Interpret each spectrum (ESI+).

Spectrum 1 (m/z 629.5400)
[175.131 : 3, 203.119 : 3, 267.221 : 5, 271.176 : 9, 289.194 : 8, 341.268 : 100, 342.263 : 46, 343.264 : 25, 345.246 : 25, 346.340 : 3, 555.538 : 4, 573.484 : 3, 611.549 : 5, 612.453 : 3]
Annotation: Best ion formula, uncertain: C41H71O4+. What was isolated is the M+2 isotope of that ion. RT = 3796 s

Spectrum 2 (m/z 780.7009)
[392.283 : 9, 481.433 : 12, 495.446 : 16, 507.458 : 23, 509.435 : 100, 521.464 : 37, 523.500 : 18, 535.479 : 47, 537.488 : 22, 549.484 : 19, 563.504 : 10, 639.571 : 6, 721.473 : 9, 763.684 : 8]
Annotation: Best ion formula, uncertain: C48H94NO6+. RT = 3908 s

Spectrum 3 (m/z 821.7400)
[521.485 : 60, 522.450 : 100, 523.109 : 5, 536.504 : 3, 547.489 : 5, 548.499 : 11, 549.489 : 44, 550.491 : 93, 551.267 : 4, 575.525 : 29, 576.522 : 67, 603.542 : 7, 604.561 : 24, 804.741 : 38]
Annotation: Best ion formula, uncertain: C51H98NO6+. What was isolated is the M+1 isotope of that ion. RT = 3953 s

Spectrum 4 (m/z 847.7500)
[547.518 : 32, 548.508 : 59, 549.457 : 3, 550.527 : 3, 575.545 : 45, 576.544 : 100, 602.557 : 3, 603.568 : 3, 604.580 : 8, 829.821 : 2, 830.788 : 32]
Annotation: Best ion formula, uncertain: C53H100NO6+. What was isolated is the M+1 isotope of that ion. RT = 3960 s

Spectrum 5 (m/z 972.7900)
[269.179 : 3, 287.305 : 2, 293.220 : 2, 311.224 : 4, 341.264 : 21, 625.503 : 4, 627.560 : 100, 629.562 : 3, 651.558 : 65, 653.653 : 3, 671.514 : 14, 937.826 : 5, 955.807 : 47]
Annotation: Ion formula C61H107NNaO6+; adduct and structure open. Another ion of the same compound would help confirm this. RT = 4014 s

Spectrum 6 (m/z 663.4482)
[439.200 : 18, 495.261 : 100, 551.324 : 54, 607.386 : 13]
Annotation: [M+H]+ of C42H63O4P; probably Tris(2,4-di-tert-butylphenyl)phosphate, CC(C)(C)c1ccc(OP(=O)(Oc2ccc(C(C)(C)C)cc2C(C)(C)C)Oc2ccc(C(C)(C)C)cc2C(C)(C)C)c(C(C)(C)C)c1 or a near isomer. Likely class: Organic phosphoric acids and derivatives. RT = 4052 s.
Ranked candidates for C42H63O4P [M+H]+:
  Tris(2,4-di-tert-butylphenyl)phosphate, CC(C)(C)c1ccc(OP(=O)(Oc2ccc(C(C)(C)C)cc2C(C)(C)C)Oc2ccc(C(C)(C)C)cc2C(C)(C)C)c(C(C)(C)C)c1 (43%)
  tris(3,5-ditert-butylphenyl) phosphate, CC(C)(C)c1cc(OP(=O)(Oc2cc(C(C)(C)C)cc(C(C)(C)C)c2)Oc2cc(C(C)(C)C)cc(C(C)(C)C)c2)cc(C(C)(C)C)c1 (4%)
  none of these (53%)
Peak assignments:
  439.200: C26H32O4P+
  495.261: C30H40O4P+
  551.324: C34H48O4P+
  607.386: C38H56O4P+

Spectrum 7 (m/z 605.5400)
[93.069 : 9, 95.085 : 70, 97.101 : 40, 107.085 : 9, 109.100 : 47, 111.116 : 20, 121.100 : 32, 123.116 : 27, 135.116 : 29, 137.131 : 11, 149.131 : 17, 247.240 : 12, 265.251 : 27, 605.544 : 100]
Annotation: Tentative formulas, best first: C34H73N2O6+ (score 0.32, explains 94%). Low-mass fragments fit 149.131 C11H17+, 137.131 C10H17+, 135.116 C10H15+, 123.116 C9H15+, 121.100 C9H13+, 111.116 C8H15+, 109.100 C8H13+, 107.085 C8H11+, 97.101 C7H13+, 95.085 C7H11+, 93.069 C7H9+. RT = 4062 s

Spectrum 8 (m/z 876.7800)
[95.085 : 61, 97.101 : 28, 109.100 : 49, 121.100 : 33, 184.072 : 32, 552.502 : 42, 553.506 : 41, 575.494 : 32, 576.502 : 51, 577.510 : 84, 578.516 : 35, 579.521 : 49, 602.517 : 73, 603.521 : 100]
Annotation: Low-mass fragments fit 121.100 C9H13+, 109.100 C8H13+, 97.101 C7H13+, 95.085 C7H11+. RT = 4098 s

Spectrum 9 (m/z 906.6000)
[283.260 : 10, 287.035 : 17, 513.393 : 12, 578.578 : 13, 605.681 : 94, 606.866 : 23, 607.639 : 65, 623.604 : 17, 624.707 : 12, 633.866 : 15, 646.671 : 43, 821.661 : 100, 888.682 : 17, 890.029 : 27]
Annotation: Best ion formula, uncertain: C47H89NO13P+. Another ion of the same compound would help confirm this. RT = 4692 s

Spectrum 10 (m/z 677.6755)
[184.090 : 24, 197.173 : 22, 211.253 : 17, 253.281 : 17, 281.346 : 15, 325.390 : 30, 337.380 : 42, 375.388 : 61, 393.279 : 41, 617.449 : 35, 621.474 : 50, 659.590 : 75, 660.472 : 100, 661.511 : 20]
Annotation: No confident match or formula. RT = 4777 s

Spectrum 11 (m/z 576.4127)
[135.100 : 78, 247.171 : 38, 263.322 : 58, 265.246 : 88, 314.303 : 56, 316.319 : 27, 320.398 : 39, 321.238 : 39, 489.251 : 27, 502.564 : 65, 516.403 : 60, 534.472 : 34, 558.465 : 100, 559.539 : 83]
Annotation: Low-mass fragments fit 135.100 C6H15O3+. RT = 5121 s

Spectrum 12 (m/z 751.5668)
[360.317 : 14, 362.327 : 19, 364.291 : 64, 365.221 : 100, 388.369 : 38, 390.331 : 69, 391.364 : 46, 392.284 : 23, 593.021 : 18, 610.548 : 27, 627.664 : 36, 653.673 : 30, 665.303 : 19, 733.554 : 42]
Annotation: Tentative formulas, best first: C41H81N2NaO6P+ (score 0.11, explains 64%). Mass differences fit C2H8NO4P to 610.548. RT = 5199 s

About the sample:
Species: Homo sapiens
Acquired on: LTQ Orbitrap Velos
Preparation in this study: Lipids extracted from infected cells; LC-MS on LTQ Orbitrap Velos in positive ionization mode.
Dose: MOI 5
Material: cells
Strain: 2B4
Treatment: icSARS-CoV delta ORF6 mutant infection
Time: 12 h post-infection
Method: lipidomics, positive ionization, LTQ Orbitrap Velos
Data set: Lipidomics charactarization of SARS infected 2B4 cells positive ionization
